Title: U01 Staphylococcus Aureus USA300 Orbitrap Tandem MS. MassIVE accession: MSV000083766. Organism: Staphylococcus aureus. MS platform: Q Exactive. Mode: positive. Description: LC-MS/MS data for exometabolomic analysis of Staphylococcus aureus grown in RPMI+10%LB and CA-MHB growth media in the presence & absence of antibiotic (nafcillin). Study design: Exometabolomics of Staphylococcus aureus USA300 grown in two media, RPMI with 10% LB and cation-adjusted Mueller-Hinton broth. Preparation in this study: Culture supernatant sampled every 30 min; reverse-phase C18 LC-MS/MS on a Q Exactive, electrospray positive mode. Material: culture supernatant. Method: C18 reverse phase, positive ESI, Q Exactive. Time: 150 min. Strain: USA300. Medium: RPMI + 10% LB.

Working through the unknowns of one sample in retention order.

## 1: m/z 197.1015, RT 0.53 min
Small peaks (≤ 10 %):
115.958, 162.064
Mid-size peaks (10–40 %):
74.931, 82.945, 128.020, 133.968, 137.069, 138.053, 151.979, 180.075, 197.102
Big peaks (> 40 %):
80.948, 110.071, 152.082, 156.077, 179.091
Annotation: Likely formula C6H14N4O2 ([M+Na]+, ion C6H14N4NaO2+). (p = 0.84).
Chance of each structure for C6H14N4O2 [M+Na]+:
  Arginine, NC(N)=NCCCC(N)C(=O)O: 28%
  something else: 72%
Annotated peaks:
  110.071 C5H8N3+ (loss of CH6NNaO2)
  137.069 C5H10N2NaO+ (loss of CH4N2O)
  138.053 C5H9NNaO2+ (loss of CH5N3)
  156.077 C6H10N3O2+ (loss of H4NNa)
  179.091 C6H12N4NaO+ (loss of H2O)
  180.075 C6H11N3NaO2+ (loss of NH3)
  197.102 C6H14N4NaO2+ precursor

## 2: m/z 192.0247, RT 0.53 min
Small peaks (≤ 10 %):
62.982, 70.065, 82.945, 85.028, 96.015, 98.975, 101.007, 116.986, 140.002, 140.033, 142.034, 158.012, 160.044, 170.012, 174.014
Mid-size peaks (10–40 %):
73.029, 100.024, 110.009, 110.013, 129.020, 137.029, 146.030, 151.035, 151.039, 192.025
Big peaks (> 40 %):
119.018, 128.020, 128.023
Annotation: No confident match or formula.

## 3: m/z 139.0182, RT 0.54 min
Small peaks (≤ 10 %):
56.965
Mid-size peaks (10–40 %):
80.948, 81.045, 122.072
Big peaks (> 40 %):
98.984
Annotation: Reads as inorganic or metal-containing ion. (p = 0.80)

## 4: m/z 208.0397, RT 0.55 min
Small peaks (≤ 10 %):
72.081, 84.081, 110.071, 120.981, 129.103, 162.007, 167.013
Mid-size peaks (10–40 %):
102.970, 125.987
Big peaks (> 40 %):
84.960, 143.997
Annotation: Probably not a sample metabolite as such: calcium adduct ion, CaC7H10N3O2+. (p = 0.80)

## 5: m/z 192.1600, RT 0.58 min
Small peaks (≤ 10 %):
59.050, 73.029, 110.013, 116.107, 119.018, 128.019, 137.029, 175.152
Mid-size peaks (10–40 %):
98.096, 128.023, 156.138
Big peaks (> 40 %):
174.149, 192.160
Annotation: Likely formula C9H21NO3 ([M+H]+, ion C9H22NO3+). (p = 0.84).
Annotated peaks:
  59.050 C3H7O+
  73.029 C3H5O2+
  98.096 C6H12N+ (loss of C3H10O3)
  116.107 C6H14NO+ (loss of C3H8O2)
  156.138 C9H18NO+ (loss of 2 H2O)
  174.149 C9H20NO2+ (loss of H2O)
  192.160 C9H22NO3+ precursor

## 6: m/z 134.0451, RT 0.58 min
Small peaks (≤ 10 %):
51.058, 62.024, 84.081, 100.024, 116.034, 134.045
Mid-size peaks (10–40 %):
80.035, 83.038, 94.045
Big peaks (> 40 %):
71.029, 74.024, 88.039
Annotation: The ion is C4H8NO4+. Class: Carboxylic acids and derivatives. (p = 1.00).
Annotated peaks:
  62.024 CH4NO2+ (loss of C3H4O2)
  74.024 C2H4NO2+ (loss of C2H4O2)
  80.035 CH6NO3+ (loss of C3H2O)
  88.039 C3H6NO2+ (loss of CH2O2)
  116.034 C4H6NO3+ (loss of H2O)
  134.045 C4H8NO4+ precursor

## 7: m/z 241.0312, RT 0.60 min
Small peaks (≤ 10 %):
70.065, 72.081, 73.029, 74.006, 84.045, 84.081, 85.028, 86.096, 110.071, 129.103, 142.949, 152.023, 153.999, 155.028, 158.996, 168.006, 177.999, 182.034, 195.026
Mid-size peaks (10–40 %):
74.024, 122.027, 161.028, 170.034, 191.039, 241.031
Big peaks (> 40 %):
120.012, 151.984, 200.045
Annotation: Likely Cystine, NC(CSSCC(N)C(=O)O)C(=O)O or a close isomer (C6H12N2O4S2, [M+H]+). Class: Carboxylic acids and derivatives. (p = 0.85).
Chance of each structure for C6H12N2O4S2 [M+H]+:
  Cystine, NC(CSSCC(N)C(=O)O)C(=O)O: 33%
  something else: 67%
Annotated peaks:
  70.065 C4H8N+
  72.081 C4H10N+
  73.029 C3H5O2+
  74.006 C2H4NS+
  74.024 C2H4NO2+
  84.045 C4H6NO+
  84.081 C5H10N+
  85.028 C4H5O2+
  86.096 C5H12N+
  120.012 C3H6NO2S+
  122.027 C3H8NO2S+
  129.103 C6H13N2O+
  151.984 C3H6NO2S2+ (loss of C3H7NO2)
  153.999 C3H8NO2S2+ (loss of C3H5NO2)
  155.028 C6H7N2OS+ (loss of H6O3S)
  177.999 C5H8NO2S2+ (loss of CH5NO2)
  195.026 C5H11N2O2S2+ (loss of CH2O2)
  241.031 C6H13N2O4S2+ precursor

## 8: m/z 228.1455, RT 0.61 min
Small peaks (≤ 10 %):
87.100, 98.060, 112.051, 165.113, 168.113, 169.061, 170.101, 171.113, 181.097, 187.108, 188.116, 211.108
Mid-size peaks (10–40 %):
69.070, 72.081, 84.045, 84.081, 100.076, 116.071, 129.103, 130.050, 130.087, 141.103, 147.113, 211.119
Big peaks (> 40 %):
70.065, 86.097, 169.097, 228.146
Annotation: Best ion formula, uncertain: C9H18N5O2+. The call may need more than this one scan. (p = 0.83).
Annotated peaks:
  69.070 C5H9+
  70.065 C4H8N+
  72.081 C4H10N+
  84.045 C4H6NO+
  84.081 C5H10N+
  86.097 C5H12N+
  98.060 C5H8NO+
  100.076 C5H10NO+
  112.051 C4H6N3O+
  116.071 C5H10NO2+
  129.103 C6H13N2O+ (loss of C3H5N3O)
  130.087 C6H12NO2+ (loss of C3H6N4)
  141.103 C7H13N2O+ (loss of C2H5N3O)
  147.113 C6H15N2O2+ (loss of C3H3N3)
  165.113 C8H13N4+ (loss of CH5NO2)
  168.113 C8H14N3O+ (loss of CH4N2O)
  169.097 C8H13N2O2+ (loss of CH5N3)
  171.113 C8H15N2O2+ (loss of CH3N3)
  211.119 C9H15N4O2+ (loss of NH3)
  228.146 C9H18N5O2+ precursor

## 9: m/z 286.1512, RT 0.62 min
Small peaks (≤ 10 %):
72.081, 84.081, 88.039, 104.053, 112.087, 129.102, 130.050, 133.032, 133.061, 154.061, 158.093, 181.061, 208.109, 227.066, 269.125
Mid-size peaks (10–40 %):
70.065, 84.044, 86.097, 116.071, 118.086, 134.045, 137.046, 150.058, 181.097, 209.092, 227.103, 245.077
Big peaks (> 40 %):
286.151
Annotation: Likely formula C11H19N5O4 ([M+H]+, ion C11H20N5O4+). Class: Carboxylic acids and derivatives. (p = 0.78).
Chance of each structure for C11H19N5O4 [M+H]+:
  cyclo(L-arginyl-glutamyl), N=C(N)NCCCC1NC(=O)C(CCC(=O)O)NC1=O: 13%
  NC(N)=NCCCC(NC(=O)C1CCC(=O)N1)C(=O)O: 8%
  something else: 79%
Annotated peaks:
  70.065 C4H8N+
  72.081 C4H10N+
  84.044 C4H6NO+
  84.081 C5H10N+
  86.097 C5H12N+
  88.039 C3H6NO2+
  112.087 C5H10N3+
  116.071 C5H10NO2+
  118.086 C5H12NO2+
  129.102 C6H13N2O+
  130.050 C5H8NO3+
  133.061 C4H9N2O3+
  134.045 C4H8NO4+
  137.046 C5H5N4O+
  154.061 C6H8N3O2+
  158.093 C6H12N3O2+
  181.061 C8H9N2O3+
  181.097 C9H13N2O2+
  208.109 C10H14N3O2+ (loss of CH6N2O2)
  209.092 C10H13N2O3+ (loss of CH7N3O)
  227.103 C10H15N2O4+ (loss of CH5N3)
  269.125 C11H17N4O4+ (loss of NH3)
  286.151 C11H20N5O4+ precursor

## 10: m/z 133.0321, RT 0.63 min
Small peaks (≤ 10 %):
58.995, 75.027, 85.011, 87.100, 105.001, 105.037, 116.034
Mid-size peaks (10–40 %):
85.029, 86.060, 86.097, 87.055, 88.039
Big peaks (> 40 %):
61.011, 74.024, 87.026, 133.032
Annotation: Neutral losses: CH2O2 to 87.026, CH4S to 85.029. By mass alone: 87.055 C3H7N2O+, 85.029 C4H5O2+.

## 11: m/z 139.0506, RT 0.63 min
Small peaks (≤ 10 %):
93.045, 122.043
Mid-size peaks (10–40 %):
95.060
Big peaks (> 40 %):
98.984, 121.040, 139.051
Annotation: The ion is C6H7N2O2+.

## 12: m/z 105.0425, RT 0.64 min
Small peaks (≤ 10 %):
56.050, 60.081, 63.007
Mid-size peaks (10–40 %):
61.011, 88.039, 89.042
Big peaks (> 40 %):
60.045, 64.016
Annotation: Best ion formula, uncertain: C4H6N2Na+. A better scan would help confirm this.

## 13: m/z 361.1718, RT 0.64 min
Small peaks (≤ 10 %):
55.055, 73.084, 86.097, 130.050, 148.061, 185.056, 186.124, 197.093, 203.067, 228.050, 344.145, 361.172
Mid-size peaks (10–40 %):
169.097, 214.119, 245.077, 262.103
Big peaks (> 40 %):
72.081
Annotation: Tentatively Val-Asn-Glu, CC(C)C(N)C(=O)NC(CC(N)=O)C(=O)NC(CCC(=O)O)C(=O)O or a related isomer (C14H24N4O7, [M+H]+). (p = 0.60).
Chance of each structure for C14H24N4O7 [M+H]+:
  Val-Asn-Glu, CC(C)C(N)C(=O)NC(CC(N)=O)C(=O)NC(CCC(=O)O)C(=O)O: 60%
  something else: 40%
Annotated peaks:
  55.055 C4H7+
  72.081 C4H10N+
  86.097 C5H12N+
  130.050 C5H8NO3+
  148.061 C5H10NO4+
  169.097 C8H13N2O2+
  185.056 C7H9N2O4+
  186.124 C8H16N3O2+
  197.093 C9H13N2O3+
  203.067 C7H11N2O5+
  214.119 C9H16N3O3+
  228.050 C9H10NO6+
  245.077 C9H13N2O6+
  262.103 C9H16N3O6+ (loss of C5H9NO)
  344.145 C14H22N3O7+ (loss of NH3)
  361.172 C14H25N4O7+ precursor

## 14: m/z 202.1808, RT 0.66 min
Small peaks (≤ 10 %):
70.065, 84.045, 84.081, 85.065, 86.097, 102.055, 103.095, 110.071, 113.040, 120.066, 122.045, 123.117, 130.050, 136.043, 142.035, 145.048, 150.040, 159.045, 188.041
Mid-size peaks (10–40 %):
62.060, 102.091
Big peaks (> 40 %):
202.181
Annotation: Tentatively 4-Hydroxy-1-(2-hydroxyethyl)-2,2,6,6-tetramethylpiperidine, CC1(C)CC(O)CC(C)(C)N1CCO or a related isomer (C11H23NO2, [M+H]+). (p = 0.69).
Chance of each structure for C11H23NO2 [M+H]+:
  4-Hydroxy-1-(2-hydroxyethyl)-2,2,6,6-tetramethylpiperidine, CC1(C)CC(O)CC(C)(C)N1CCO: 30%
  1-hydroxy-2,2,6-trimethyl-6-propylpiperidin-4-ol, CCCC1(C)CC(O)CC(C)(C)N1O: 6%
  1-(2-hydroxyethyl)-2,2,5,5-tetramethylpiperidin-4-ol, CC1(C)CN(CCO)C(C)(C)CC1O: 5%
  something else: 59%
Annotated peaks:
  62.060 C2H8NO+
  70.065 C4H8N+
  84.045 C4H6NO+
  84.081 C5H10N+
  85.065 C5H9O+
  86.097 C5H12N+
  102.055 C4H8NO2+
  102.091 C5H12NO+
  123.117 C9H15+ (loss of C2H9NO2)
  202.181 C11H24NO2+ precursor

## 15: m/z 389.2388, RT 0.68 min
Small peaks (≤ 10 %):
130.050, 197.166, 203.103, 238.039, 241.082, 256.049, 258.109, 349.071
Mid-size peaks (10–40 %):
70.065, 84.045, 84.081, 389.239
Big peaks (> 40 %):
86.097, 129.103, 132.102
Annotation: Tentatively Lys-Ile-Glu, CCC(C)C(NC(=O)C(N)CCCCN)C(=O)NC(CCC(=O)O)C(=O)O or a related isomer (C17H32N4O6, [M+H]+). Class: Polypeptides. (p = 0.51).
Chance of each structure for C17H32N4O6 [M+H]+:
  Lys-Ile-Glu, CCC(C)C(NC(=O)C(N)CCCCN)C(=O)NC(CCC(=O)O)C(=O)O: 29%
  Lys-Leu-Glu, CC(C)CC(NC(=O)C(N)CCCCN)C(=O)NC(CCC(=O)O)C(=O)O: 9%
  something else: 62%
Annotated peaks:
  70.065 C4H8N+
  84.045 C4H6NO+
  84.081 C5H10N+
  86.097 C5H12N+
  129.103 C6H13N2O+
  130.050 C5H8NO3+
  132.102 C6H14NO2+
  197.166 C11H21N2O+
  203.103 C8H15N2O4+
  258.109 C10H16N3O5+
  389.239 C17H33N4O6+ precursor

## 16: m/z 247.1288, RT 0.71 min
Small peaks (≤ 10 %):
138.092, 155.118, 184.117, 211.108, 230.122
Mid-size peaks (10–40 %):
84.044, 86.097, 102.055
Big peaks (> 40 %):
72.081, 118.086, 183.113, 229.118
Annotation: Tentatively H-glu-val-oh, CC(C)C(NC(=O)C(N)CCC(=O)O)C(=O)O or a related isomer (C10H18N2O5, [M+H]+). Class: Carboxylic acids and derivatives. (p = 0.66).
Chance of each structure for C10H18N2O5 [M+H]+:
  H-glu-val-oh, CC(C)C(NC(=O)C(N)CCC(=O)O)C(=O)O: 66%
  gamma-glutamylvaline, CC(C)C(NC(=O)CCC(N)C(=O)O)C(=O)O: 4%
  something else: 30%
Annotated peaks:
  72.081 C4H10N+
  84.044 C4H6NO+
  86.097 C5H12N+
  102.055 C4H8NO2+
  118.086 C5H12NO2+
  138.092 C8H12NO+
  155.118 C8H15N2O+ (loss of C2H4O4)
  183.113 C9H15N2O2+ (loss of CH2O2 + H2O)
  211.108 C10H15N2O3+ (loss of 2 H2O)
  229.118 C10H17N2O4+ (loss of H2O)

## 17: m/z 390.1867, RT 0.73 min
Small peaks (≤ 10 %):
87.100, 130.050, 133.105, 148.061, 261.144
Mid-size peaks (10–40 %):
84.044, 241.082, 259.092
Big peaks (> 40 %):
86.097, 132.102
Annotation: Tentatively Glu-Glu-Ile, CCC(C)C(NC(=O)C(CCC(=O)O)NC(=O)C(N)CCC(=O)O)C(=O)O or a related isomer (C16H27N3O8, [M+H]+). (p = 0.50).
Chance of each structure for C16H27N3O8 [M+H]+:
  Glu-Glu-Ile, CCC(C)C(NC(=O)C(CCC(=O)O)NC(=O)C(N)CCC(=O)O)C(=O)O: 30%
  Glu-Glu-Leu, CC(C)CC(NC(=O)C(CCC(=O)O)NC(=O)C(N)CCC(=O)O)C(=O)O: 10%
  Glu-Ile-Glu, CCC(C)C(NC(=O)C(N)CCC(=O)O)C(=O)NC(CCC(=O)O)C(=O)O: 3%
  something else: 57%
Annotated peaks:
  84.044 C4H6NO+
  86.097 C5H12N+
  130.050 C5H8NO3+
  132.102 C6H14NO2+
  148.061 C5H10NO4+
  241.082 C10H13N2O5+
  259.092 C10H15N2O6+
  261.144 C11H21N2O5+

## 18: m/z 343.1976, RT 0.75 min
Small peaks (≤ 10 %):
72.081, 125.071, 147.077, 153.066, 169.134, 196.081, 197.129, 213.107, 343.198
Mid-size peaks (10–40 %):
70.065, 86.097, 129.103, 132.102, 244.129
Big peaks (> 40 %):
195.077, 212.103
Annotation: Tentatively Val-Pro-Gln, CC(C)C(N)C(=O)N1CCCC1C(=O)NC(CCC(N)=O)C(=O)O or a related isomer (C15H26N4O5, [M+H]+). (p = 0.52).
Chance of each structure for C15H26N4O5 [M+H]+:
  Val-Pro-Gln, CC(C)C(N)C(=O)N1CCCC1C(=O)NC(CCC(N)=O)C(=O)O: 52%
  something else: 48%
Annotated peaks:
  70.065 C4H8N+
  72.081 C4H10N+
  86.097 C5H12N+
  125.071 C6H9N2O+
  129.103 C6H13N2O+
  132.102 C6H14NO2+
  147.077 C5H11N2O3+
  153.066 C7H9N2O2+
  169.134 C9H17N2O+
  195.077 C9H11N2O3+
  197.129 C10H17N2O2+
  212.103 C9H14N3O3+
  244.129 C10H18N3O4+ (loss of C5H9NO)
  343.198 C15H27N4O5+ precursor

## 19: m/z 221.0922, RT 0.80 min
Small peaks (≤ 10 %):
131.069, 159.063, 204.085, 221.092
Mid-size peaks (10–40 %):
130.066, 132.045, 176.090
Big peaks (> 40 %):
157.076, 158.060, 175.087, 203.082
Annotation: [M+H]+ of C11H12N2O3; best candidate, uncertain: Oxindolylalanine, NC(CC1C(=O)Nc2ccccc21)C(=O)O. (p = 0.53).
Chance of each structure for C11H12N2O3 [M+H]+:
  Oxindolylalanine, NC(CC1C(=O)Nc2ccccc21)C(=O)O: 53%
  O=C(O)C1CC2c3ccccc3NOC2N1: 4%
  2-(3-amino-2-oxo-3,4-dihydro-1H-quinolin-4-yl)acetic acid, NC1C(=O)Nc2ccccc2C1CC(=O)O: 4%
  O=C(O)C1CC2(O)c3ccccc3NC2N1: 3%
  something else: 36%
Annotated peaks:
  130.066 C9H8N+ (loss of C2H5NO3)
  132.045 C8H6NO+ (loss of C3H7NO2)
  157.076 C10H9N2+ (loss of CH2O2 + H2O)
  158.060 C10H8NO+ (loss of CH5NO2)
  175.087 C10H11N2O+ (loss of CH2O2)
  203.082 C11H11N2O2+ (loss of H2O)
  221.092 C11H13N2O3+ precursor
